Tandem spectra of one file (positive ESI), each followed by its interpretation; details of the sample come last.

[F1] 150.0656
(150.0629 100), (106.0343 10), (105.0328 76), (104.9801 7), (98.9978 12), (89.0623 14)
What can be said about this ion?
The ion is C7H8N3O+. Retention 117 s.

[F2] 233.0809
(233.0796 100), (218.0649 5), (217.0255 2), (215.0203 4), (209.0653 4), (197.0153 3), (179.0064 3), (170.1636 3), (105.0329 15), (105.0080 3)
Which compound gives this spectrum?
Ion formula probably C13H13O4+. Retention 123 s.

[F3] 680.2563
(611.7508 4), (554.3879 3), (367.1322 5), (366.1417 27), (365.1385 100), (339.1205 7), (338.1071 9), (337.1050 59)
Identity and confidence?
Formula candidates: C32H42NO15+, score 0.26. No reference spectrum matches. Retention 150 s.

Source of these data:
Acquired on: maXis
Run details: run type: blank
Data set: Danone fermentation study
MassIVE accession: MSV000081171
